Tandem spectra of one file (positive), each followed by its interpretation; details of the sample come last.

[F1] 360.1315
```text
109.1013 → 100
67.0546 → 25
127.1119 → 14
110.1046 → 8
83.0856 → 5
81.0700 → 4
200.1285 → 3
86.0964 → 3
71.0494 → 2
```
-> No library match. Candidate ion formulas, none certain: C12H26NO9S+ (score 0.38, explains 85%). Low-mass fragments fit 127.1119 C8H15O+, 109.1013 C8H13+, 67.0546 C5H7+. RT 1.3 min.

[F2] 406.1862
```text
193.0863 → 100 = C11H13O3+
87.0441 → 87 = C4H7O2+
107.0492 → 67 = C7H7O+
406.1850 → 30 = precursor
155.0339 → 23 = C7H7O4+
194.0894 → 12
127.0393 → 10 = C6H7O3+
108.0525 → 7
259.0319 → 7
88.0475 → 7
59.0734 → 5
226.8864 → 5
372.0703 → 4
175.9792 → 4
139.0391 → 4 = C7H7O3+
126.1254 → 4
308.8621 → 4
59.0314 → 4
```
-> Best ion formula, uncertain: C21H28NO7+. Confidence 0.66. RT 1.3 min.

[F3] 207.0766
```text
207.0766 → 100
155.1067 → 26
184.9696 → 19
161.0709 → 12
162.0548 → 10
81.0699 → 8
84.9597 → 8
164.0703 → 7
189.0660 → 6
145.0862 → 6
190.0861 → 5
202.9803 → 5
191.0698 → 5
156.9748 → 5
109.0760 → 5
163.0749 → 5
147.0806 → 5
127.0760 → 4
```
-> Best ion formula, uncertain: C10H11N2O3+. This spectrum alone may not be enough to confirm it. RT 1.3 min.

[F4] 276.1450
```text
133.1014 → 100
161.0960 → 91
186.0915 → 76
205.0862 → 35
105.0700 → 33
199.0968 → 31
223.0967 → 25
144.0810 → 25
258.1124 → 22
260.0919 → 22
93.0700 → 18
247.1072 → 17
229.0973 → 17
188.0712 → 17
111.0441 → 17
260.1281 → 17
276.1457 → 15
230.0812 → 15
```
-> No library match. Candidate ion formulas, none certain: C12H22NO6+ (score 0.67, explains 76%). Top candidate: [M+H]+ of C12H21NO6. Assuming C12H22NO6+: peaks explained: 223.0967 C12H15O4+, 205.0862 C12H13O3+, 199.0968 C10H15O4+, 188.0712 C11H10NO2+, 186.0915 C12H12NO+, 161.0960 C11H13O+, 144.0810 C10H10N+, 133.1014 C10H13+, 111.0441 C6H7O2+, 105.0700 C8H9+, 93.0700 C7H9+. RT 1.5 min.

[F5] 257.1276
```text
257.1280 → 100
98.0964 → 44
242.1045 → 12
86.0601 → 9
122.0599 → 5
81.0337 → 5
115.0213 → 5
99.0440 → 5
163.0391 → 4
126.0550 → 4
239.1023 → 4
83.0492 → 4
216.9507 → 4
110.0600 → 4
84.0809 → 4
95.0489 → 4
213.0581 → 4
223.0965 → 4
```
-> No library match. Candidate ion formulas, none certain: C7H21N4O4S+ (score 0.26, explains 79%). Low-mass fragments fit 126.0550 C6H8NO2+, 122.0599 C7H8NO+, 110.0600 C6H8NO+, 99.0440 C5H7O2+, 98.0964 C6H12N+, 95.0489 C6H7O+, 86.0601 C4H8NO+, 84.0809 C5H10N+, 83.0492 C5H7O+, 81.0337 C5H5O+. RT 1.6 min.

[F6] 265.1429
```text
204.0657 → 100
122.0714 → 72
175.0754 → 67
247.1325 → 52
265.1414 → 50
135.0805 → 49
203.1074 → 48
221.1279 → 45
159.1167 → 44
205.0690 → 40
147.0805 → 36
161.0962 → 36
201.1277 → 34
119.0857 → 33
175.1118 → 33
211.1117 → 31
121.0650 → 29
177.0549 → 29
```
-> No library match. No formula scored well. Neutral losses: H2O to 247.1325, 3 H2O to 211.1117, CH2O2 + H2O to 201.1277, C6H10O4 to 119.0857. Low-mass fragments fit 159.1167 C12H15+, 135.0805 C9H11O+, 122.0714 C6H8N3+, 121.0650 C8H9O+, 119.0857 C9H11+. RT 1.8 min.

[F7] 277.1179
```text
260.1028 → 100
277.1180 → 49 = precursor
261.1233 → 42
186.0916 → 38 = C12H12NO+
70.0654 → 37 = C4H8N+
141.0660 → 27 = C6H9N2O2+
230.0811 → 21 = C13H12NO3+
144.0810 → 17 = C10H10N+
112.0870 → 15
232.1080 → 14
247.1080 → 13 = C13H15N2O3+
132.0809 → 13 = C9H10N+
81.0336 → 13 = C5H5O+
233.1284 → 11 = C13H17N2O2+
120.0445 → 11 = C7H6NO+
229.0975 → 10 = C13H13N2O2+
176.0709 → 10 = C10H10NO2+
188.0708 → 10 = C11H10NO2+
```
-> Best ion formula, uncertain: C14H17N2O4+. Confidence 0.57. RT 1.8 min.

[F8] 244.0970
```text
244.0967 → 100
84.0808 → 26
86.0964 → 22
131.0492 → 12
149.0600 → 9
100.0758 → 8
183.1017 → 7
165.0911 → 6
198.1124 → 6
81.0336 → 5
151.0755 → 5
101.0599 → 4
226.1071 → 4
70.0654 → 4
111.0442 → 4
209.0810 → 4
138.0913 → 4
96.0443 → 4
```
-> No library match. Candidate ion formulas, none certain: C14H14NO3+ (score 0.50, explains 75%). Top candidate: [M+H]+ of C14H13NO3. Assuming C14H14NO3+: main product ions: 151.0755 C9H11O2+, 149.0600 C9H9O2+, 131.0492 C9H7O+, 111.0442 C6H7O2+, 101.0599 C5H9O2+, 96.0443 C5H6NO+, 81.0336 C5H5O+, 70.0654 C4H8N+. RT 1.9 min.

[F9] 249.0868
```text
122.0272 → 100
188.0708 → 93 = C11H10NO2+
164.0374 → 68
159.0914 → 33 = C10H11N2+
203.0820 → 31 = C11H11N2O2+
232.1078 → 30
231.1130 → 28
146.0601 → 20 = C9H8NO+
230.0477 → 19
162.0546 → 19 = C9H8NO2+
69.0702 → 18 = C5H9+
146.0272 → 17
185.0713 → 17 = C11H9N2O+
149.0710 → 16 = C8H9N2O+
76.0217 → 15
232.0604 → 14 = C12H10NO4+
232.1328 → 12
205.0970 → 12 = C11H13N2O2+
```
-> Ion C12H13N2O4+, likely [M+H]+ of C12H12N2O4; structure open. Confidence 0.78. RT 1.9 min.
Chance of each structure for C12H12N2O4 [M+H]+: 2-(carboxyamino)-3-(1H-indol-3-yl)propanoic acid, O=C(O)NC(Cc1c[nH]c2ccccc12)C(=O)O: 38% | other: 62%

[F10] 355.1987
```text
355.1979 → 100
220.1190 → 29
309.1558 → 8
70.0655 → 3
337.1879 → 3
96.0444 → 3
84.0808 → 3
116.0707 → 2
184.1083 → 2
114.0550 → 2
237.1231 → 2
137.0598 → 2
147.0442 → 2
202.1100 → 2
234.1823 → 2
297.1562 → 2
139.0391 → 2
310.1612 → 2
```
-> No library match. No formula scored well. Neutral losses: H2O to 337.1879. Low-mass fragments fit 139.0391 C7H7O3+, 116.0707 C5H10NO2+, 114.0550 C5H8NO2+, 96.0444 C5H6NO+, 84.0808 C5H10N+, 70.0655 C4H8N+. RT 1.9 min.

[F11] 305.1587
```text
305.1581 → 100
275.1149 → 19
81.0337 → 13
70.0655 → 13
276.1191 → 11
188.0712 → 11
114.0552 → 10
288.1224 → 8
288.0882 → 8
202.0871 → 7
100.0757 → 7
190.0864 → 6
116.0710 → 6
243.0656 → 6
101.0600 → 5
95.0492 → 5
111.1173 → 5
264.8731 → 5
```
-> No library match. No formula scored well. Low-mass fragments fit 116.0710 C5H10NO2+, 114.0552 C5H8NO2+, 111.1173 C8H15+, 101.0600 C5H9O2+, 100.0757 C5H10NO+, 95.0492 C6H7O+, 81.0337 C5H5O+, 70.0655 C4H8N+. Possible markers: 70.0655 (proline immonium). RT 1.9 min.

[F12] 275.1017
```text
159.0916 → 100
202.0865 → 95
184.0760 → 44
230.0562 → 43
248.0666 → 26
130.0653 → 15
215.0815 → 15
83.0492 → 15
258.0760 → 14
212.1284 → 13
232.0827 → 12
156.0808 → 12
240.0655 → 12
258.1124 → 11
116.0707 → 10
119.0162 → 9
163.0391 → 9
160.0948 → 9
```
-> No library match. Candidate ion formulas, none certain: C14H15N2O4+ (score 0.76, explains 68%). Top candidate: [M+H]+ of C14H14N2O4. Assuming C14H15N2O4+: assigned ions: 258.0760 C14H12NO4+, 240.0655 C14H10NO3+, 215.0815 C12H11N2O2+, 202.0865 C12H12NO2+, 184.0760 C12H10NO+, 163.0391 C9H7O3+, 159.0916 C10H11N2+, 156.0808 C11H10N+, 130.0653 C9H8N+, 116.0707 C5H10NO2+, 83.0492 C5H7O+. Neutral losses: NH3 to 258.0760, H2O + NH3 to 240.0655, C2H4O2 to 215.0815. RT 2.0 min.

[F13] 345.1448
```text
345.1439 → 100 = precursor
89.0597 → 18
167.0817 → 18 = C8H11N2O2+
327.1339 → 15 = C18H19N2O4+
86.0965 → 15 = C5H12N+
70.0654 → 11 = C4H8N+
133.0862 → 9
129.0912 → 9 = C7H13O2+
72.0810 → 8 = C4H10N+
81.0337 → 8 = C5H5O+
263.0919 → 7 = C14H15O5+
111.0443 → 7 = C6H7O2+
130.0866 → 7 = C6H12NO2+
165.0544 → 6 = C9H9O3+
137.1076 → 6 = C8H13N2+
116.0709 → 6 = C5H10NO2+
328.1190 → 5 = C18H18NO5+
111.0806 → 5 = C7H11O+
```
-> Best ion formula, uncertain: C18H21N2O5+. This spectrum alone may not be enough to confirm it. Confidence 0.64. RT 2.0 min.
Chance of each structure for C18H20N2O5 [M+H]+: Tyr-Tyr, NC(Cc1ccc(O)cc1)C(=O)NC(Cc1ccc(O)cc1)C(=O)O: 46% | other: 54%

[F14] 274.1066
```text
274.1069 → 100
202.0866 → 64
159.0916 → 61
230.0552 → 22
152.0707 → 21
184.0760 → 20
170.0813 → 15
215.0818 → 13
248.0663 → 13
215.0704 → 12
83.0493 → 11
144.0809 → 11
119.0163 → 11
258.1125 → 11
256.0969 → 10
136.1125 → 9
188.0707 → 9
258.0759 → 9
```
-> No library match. No formula scored well. Neutral losses: H2O to 256.0969. Low-mass fragments fit 170.0813 C8H12NO3+, 152.0707 C8H10NO2+, 144.0809 C10H10N+, 136.1125 C9H14N+, 83.0493 C5H7O+. RT 2.0 min.

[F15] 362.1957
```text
362.1951 → 100 = precursor
263.1027 → 57
165.1387 → 35
167.0816 → 23
70.0654 → 22 = C4H8N+
168.1020 → 19 = C9H14NO2+
167.0703 → 19 = C9H11O3+
128.1071 → 19 = C7H14NO+
123.0443 → 17 = C7H7O2+
111.0440 → 14 = C6H7O2+
81.0335 → 13 = C5H5O+
165.0546 → 13 = C9H9O3+
245.0918 → 13
55.0546 → 12 = C4H7+
84.0808 → 12 = C5H10N+
163.0498 → 10
86.0963 → 10 = C5H12N+
101.0596 → 9 = C5H9O2+
```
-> Best ion formula, uncertain: C20H28NO5+. This scan alone may not settle the call. Confidence 0.87. RT 2.2 min.

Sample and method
Organism or sample type: Homo sapiens
Instrument: Q Exactive
Preparation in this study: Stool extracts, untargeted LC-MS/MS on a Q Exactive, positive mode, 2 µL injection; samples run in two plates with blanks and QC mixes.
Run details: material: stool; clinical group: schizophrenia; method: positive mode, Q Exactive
Study: Schizophrenia and aging study
Tags: Metabolomics, Stool, LC/MS
MassIVE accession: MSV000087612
